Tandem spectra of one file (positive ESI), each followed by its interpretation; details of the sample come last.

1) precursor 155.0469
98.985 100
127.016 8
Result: Likely Diethyl hydrogen phosphate, CCOP(=O)(O)OCC (C4H11O4P, [M+H]+). Class: Organic phosphoric acids and derivatives. Estimated probability 0.87.
Candidates for C4H11O4P [M+H]+, with the chance of each: Diethyl hydrogen phosphate, CCOP(=O)(O)OCC (0.87) | not listed (0.13)
Peaks: 98.985: H4O4P+ | 127.016: C2H8O4P+

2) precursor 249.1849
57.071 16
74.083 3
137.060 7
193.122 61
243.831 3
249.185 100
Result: Likely 3',5'-Bis(tert-butyl)-4'-hydroxyacetophenone, CC(=O)c1cc(C(C)(C)C)c(O)c(C(C)(C)C)c1 (C16H24O2, [M+H]+). Estimated probability 0.76.
Candidates for C16H24O2 [M+H]+, with the chance of each: 3',5'-Bis(tert-butyl)-4'-hydroxyacetophenone, CC(=O)c1cc(C(C)(C)C)c(O)c(C(C)(C)C)c1 (0.76) | 1-(3,5-ditert-butyl-2-hydroxyphenyl)ethanone, CC(=O)c1cc(C(C)(C)C)cc(C(C)(C)C)c1O (0.03) | 7-tert-butyl-2,2,8-trimethyl-3,4-dihydrochromen-6-ol, Cc1c2c(cc(O)c1C(C)(C)C)CCC(C)(C)O2 (0.03) | not listed (0.18)
Peaks: 57.071: C4H9+ from *C(C)(C)C | 137.060: C8H9O2+ | 193.122: C12H17O2+ from *c1cc(C(C)=O)cc(C(C)(C)C)c1O | 249.185: C16H25O2+ precursor

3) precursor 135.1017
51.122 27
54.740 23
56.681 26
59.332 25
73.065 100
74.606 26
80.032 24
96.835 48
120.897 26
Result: Ion C6H15O3+, likely [M+H]+ of C6H14O3; structure open. Much of the strong signal is not assigned to this ion.

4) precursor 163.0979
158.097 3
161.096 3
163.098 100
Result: Ion formula C8H11N4+; adduct and structure open. This scan alone may not settle the call.

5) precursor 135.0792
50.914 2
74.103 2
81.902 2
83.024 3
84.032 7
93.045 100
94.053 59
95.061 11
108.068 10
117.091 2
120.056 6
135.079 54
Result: Neutral losses: HCN to 108.068. Fragments with one fitting formula: 120.056 C6H6N3+, 95.061 C5H7N2+, 93.045 C5H5N2+.

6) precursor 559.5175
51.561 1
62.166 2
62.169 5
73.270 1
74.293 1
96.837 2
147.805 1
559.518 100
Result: Ion formula C34H68N2NaO2+; adduct and structure open. Another ion of the same compound would help confirm this.

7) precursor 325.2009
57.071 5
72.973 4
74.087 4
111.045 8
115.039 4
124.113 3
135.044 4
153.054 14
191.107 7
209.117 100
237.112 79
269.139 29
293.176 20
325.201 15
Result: Ion C18H29O5+, likely [M+H]+ of C18H28O5; structure open. Estimated probability 0.83.
Peaks: 57.071: C4H9+ | 111.045: C6H7O2+ | 153.054: C8H9O3+ | 191.107: C12H15O2+ | 209.117: C12H17O3+ | 237.112: C13H17O4+ | 269.139: C14H21O5+ | 293.176: C17H25O4+ | 325.201: C18H29O5+ precursor

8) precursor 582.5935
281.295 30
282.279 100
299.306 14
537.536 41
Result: Tentatively N-[2-(hexadecanoylamino)ethyl]octadecanamide, CCCCCCCCCCCCCCCCCC(=O)NCCNC(=O)CCCCCCCCCCCCCCC or a related isomer (C36H72N2O2, [M+NH4]+). Estimated probability 0.64.
Candidates for C36H72N2O2 [M+NH4]+, with the chance of each: N-[2-(hexadecanoylamino)ethyl]octadecanamide, CCCCCCCCCCCCCCCCCC(=O)NCCNC(=O)CCCCCCCCCCCCCCC (0.64) | not listed (0.36)
Peaks: 281.295: C18H37N2+ | 282.279: C18H36NO+ | 299.306: C18H39N2O+ | 537.536: C34H69N2O2+

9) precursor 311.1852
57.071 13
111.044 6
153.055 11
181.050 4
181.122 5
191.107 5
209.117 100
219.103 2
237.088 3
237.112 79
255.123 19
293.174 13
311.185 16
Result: Ion C17H27O5+, likely [M+H]+ of C17H26O5; structure open. Estimated probability 0.83.
Peaks: 57.071: C4H9+ | 111.044: C6H7O2+ | 153.055: C8H9O3+ | 181.122: C11H17O2+ | 191.107: C12H15O2+ | 209.117: C12H17O3+ | 237.112: C13H17O4+ | 255.123: C13H19O5+ | 311.185: C17H27O5+ precursor

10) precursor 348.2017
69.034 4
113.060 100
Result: Tentatively Tetraethylene glycol dimethacrylate, C=C(C)C(=O)OCCOCCOCCOCCOC(=O)C(=C)C (C16H26O7, [M+NH4]+). Class: Carboxylic acids and derivatives. Estimated probability 0.66.
Candidates for C16H26O7 [M+NH4]+, with the chance of each: Tetraethylene glycol dimethacrylate, C=C(C)C(=O)OCCOCCOCCOCCOC(=O)C(=C)C (0.66) | not listed (0.34)
Peaks: 113.060: C6H9O2+

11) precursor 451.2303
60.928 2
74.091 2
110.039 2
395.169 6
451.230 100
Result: Best ion formula, uncertain: C22H36NaO8+. Estimated probability 0.90.
Peaks: 395.169: C18H28NaO8+ | 451.230: C22H36NaO8+ precursor

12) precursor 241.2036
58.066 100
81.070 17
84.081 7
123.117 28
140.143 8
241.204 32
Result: Fragments with one fitting formula: 140.143 C9H18N+, 84.081 C5H10N+.

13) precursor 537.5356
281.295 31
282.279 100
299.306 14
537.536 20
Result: Likely N-[2-(hexadecanoylamino)ethyl]hexadecanamide, CCCCCCCCCCCCCCCC(=O)NCCNC(=O)CCCCCCCCCCCCCCC or a close isomer (C34H68N2O2, [M+H]+). Class: Fatty Acyls. Estimated probability 0.73.
Candidates for C34H68N2O2 [M+H]+, with the chance of each: N-[2-(hexadecanoylamino)ethyl]hexadecanamide, CCCCCCCCCCCCCCCC(=O)NCCNC(=O)CCCCCCCCCCCCCCC (0.73) | 2-hexyl-N-[2-(2-hexyldecanoylamino)ethyl]decanamide, CCCCCCCCC(CCCCCC)C(=O)NCCNC(=O)C(CCCCCC)CCCCCCCC (0.04) | not listed (0.23)
Peaks: 281.295: C18H37N2+ | 282.279: C18H36NO+ | 299.306: C18H39N2O+ | 537.536: C34H69N2O2+ precursor

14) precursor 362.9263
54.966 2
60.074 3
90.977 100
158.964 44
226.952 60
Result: Likely inorganic or metal-containing ion. Estimated probability 0.80.

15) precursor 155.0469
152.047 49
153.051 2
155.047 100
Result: Ion formula C4H12O4P+; adduct and structure open. This scan alone may not settle the call.

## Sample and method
Run details: a blank or control run
